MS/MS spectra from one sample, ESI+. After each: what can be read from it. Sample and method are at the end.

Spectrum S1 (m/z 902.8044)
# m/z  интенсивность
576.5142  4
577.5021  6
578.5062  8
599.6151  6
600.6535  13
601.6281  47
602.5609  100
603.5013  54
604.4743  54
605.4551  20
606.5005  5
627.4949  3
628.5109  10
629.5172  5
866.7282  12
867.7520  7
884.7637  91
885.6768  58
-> Ion formula probably C57H106NO6+. The selected precursor is its M+2 isotope peak. Observed at 27.7 min.

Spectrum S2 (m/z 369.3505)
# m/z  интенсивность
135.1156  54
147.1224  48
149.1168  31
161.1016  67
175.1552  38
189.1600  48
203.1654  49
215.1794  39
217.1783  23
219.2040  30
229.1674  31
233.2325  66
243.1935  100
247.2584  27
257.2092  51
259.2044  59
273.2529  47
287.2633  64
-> Ion formula probably C27H45+. A better scan would help confirm this. Much of the strong signal is not assigned to this ion. Observed at 27.8 min.

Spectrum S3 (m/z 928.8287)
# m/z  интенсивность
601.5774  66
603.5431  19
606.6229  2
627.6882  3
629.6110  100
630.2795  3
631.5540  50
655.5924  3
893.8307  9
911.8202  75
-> Ion formula probably C59H110NO6+. Observed at 28.0 min.
Assigned peaks: 601.5774: C37H77O5+ | 629.6110: C42H79NO2+• | 631.5540: C40H73NO4+•

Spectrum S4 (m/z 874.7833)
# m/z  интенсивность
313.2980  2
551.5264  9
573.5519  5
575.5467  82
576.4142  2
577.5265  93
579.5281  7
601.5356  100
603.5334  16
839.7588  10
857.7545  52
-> The ion is C55H104NO6+. Observed at 27.8 min.

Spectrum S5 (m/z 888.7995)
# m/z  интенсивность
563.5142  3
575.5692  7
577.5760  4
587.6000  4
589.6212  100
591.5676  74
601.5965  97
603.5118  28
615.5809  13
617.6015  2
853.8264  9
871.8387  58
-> Ion formula probably C56H106NO6+. A better scan would help confirm this. Observed at 27.9 min.

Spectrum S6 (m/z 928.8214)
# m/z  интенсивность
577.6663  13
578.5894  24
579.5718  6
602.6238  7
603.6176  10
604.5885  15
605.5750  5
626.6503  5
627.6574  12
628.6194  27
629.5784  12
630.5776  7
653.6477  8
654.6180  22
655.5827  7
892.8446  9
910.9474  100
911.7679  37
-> Ion formula probably C59H108NO6+. The selected precursor is its M+2 isotope peak. Observed at 27.8 min.

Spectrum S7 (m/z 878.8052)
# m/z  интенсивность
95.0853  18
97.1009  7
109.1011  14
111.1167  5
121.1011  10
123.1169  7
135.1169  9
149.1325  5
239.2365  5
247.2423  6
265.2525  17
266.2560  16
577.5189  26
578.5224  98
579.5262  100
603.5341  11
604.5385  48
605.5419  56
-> The ion is C55H106NO6+. The selected precursor is its M+2 isotope peak. Observed at 27.9 min.

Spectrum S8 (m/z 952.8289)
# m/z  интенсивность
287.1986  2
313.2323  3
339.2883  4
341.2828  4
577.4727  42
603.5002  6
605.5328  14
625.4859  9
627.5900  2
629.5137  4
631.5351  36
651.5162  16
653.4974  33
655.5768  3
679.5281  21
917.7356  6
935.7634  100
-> Ion formula probably C61H110NO6+. Observed at 27.9 min.

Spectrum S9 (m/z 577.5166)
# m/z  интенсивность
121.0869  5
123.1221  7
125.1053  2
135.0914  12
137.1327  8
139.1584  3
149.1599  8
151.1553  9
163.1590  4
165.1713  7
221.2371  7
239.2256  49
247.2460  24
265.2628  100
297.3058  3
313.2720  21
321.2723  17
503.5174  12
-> Ion formula probably C37H69O4+. Much of the strong signal is not assigned to this ion. Observed at 28.0 min.

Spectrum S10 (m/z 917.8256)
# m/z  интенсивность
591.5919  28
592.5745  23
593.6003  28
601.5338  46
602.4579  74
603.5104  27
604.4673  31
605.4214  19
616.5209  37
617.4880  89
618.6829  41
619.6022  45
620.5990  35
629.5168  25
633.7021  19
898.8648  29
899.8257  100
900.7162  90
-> Ion formula probably C57H109N2O6+. A better scan would help confirm this. Observed at 28.0 min.

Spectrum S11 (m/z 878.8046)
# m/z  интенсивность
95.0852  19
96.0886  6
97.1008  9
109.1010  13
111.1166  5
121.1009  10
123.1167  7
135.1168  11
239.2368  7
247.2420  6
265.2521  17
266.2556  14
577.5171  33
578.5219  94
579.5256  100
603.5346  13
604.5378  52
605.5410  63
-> Ion formula probably C55H106NO6+. The selected precursor is its M+2 isotope peak. Observed at 28.1 min.

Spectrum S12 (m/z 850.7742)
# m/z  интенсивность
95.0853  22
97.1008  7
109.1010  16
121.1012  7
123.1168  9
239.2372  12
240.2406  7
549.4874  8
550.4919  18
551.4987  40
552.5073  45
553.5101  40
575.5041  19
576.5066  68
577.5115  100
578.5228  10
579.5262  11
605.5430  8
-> The ion is C53H102NO6+. The selected precursor is its M+2 isotope peak. Observed at 27.7 min.

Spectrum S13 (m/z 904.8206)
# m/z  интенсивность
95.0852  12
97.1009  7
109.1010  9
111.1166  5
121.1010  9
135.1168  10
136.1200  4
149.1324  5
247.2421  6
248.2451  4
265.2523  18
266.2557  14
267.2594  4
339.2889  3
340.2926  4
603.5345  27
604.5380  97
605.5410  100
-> Ion formula probably C57H108NO6+. The selected precursor is its M+2 isotope peak. Observed at 27.9 min.

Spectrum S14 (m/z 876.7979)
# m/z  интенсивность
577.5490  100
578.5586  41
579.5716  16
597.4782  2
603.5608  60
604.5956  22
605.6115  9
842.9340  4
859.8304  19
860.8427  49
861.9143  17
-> Ion formula probably C55H106NO6+. Much of the strong signal is not assigned to this ion. Observed at 27.9 min.

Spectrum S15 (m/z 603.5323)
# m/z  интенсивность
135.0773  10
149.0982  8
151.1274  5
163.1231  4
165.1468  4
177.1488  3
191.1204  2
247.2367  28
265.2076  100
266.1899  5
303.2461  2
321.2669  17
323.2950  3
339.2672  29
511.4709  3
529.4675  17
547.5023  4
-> Ion formula probably C39H71O4+. Much of the strong signal is not assigned to this ion. Observed at 28.0 min.

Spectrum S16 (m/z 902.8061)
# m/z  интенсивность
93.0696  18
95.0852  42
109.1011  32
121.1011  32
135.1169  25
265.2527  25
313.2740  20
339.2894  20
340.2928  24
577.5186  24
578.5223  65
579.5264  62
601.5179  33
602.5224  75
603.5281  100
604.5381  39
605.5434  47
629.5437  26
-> The ion is C57H106NO6+. The selected precursor is its M+2 isotope peak. Observed at 27.8 min.

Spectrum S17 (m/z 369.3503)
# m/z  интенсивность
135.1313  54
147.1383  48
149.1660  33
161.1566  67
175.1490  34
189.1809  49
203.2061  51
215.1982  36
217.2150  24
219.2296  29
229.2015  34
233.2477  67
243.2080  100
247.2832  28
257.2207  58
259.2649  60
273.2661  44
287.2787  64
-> The ion is C27H45+. A better scan would help confirm this. Much of the strong signal is not assigned to this ion. Observed at 27.7 min.

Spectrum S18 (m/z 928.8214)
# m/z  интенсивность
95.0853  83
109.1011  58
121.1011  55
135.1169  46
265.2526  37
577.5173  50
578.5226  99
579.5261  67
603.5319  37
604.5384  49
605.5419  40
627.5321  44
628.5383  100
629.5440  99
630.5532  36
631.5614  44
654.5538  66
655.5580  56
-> The ion is C59H108NO6+. Likely class: Glycerolipids. The selected precursor is its M+2 isotope peak. Observed at 27.8 min.

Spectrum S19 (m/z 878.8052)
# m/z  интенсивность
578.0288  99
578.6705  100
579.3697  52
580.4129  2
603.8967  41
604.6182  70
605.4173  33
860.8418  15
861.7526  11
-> Ion formula probably C55H106NO6+. The selected precursor is its M+2 isotope peak. Observed at 27.9 min.

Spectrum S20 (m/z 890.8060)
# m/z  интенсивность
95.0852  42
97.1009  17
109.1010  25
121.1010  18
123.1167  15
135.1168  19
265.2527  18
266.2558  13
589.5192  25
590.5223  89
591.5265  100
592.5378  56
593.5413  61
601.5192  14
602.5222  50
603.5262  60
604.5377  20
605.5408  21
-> Ion formula probably C56H106NO6+. The selected precursor is its M+2 isotope peak. Observed at 27.8 min.

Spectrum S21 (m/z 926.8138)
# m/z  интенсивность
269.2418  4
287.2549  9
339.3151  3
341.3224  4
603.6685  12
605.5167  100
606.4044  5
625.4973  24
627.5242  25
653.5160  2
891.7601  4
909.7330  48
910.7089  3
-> The ion is C59H108NO6+. A better scan would help confirm this. Observed at 27.9 min.

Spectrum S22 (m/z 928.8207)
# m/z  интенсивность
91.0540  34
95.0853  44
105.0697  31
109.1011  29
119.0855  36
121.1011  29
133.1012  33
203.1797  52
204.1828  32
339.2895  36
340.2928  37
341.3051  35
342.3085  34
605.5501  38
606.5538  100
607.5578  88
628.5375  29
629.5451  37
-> The ion is C59H108NO6+. Likely class: Glycerolipids. The selected precursor is its M+2 isotope peak. Observed at 27.9 min.

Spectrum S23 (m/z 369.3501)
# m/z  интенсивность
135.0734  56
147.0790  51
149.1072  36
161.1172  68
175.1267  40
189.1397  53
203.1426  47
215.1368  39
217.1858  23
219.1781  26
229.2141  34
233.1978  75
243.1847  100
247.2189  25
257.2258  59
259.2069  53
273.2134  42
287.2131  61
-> Ion formula probably C27H45+. A better scan would help confirm this. Much of the strong signal is not assigned to this ion. Observed at 28.0 min.

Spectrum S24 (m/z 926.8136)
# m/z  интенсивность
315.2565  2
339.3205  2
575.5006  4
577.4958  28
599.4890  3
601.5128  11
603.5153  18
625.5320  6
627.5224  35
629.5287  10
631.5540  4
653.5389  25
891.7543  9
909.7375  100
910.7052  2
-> The ion is C59H108NO6+. A better scan would help confirm this. Much of the strong signal is not assigned to this ion. Observed at 27.7 min.

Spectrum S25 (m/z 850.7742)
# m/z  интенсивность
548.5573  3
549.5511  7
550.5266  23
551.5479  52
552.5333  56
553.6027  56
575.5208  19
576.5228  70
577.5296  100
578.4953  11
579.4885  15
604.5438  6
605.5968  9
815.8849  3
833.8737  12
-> The ion is C53H102NO6+. The selected precursor is its M+2 isotope peak. Observed at 27.7 min.

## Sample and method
Species: Homo sapiens
This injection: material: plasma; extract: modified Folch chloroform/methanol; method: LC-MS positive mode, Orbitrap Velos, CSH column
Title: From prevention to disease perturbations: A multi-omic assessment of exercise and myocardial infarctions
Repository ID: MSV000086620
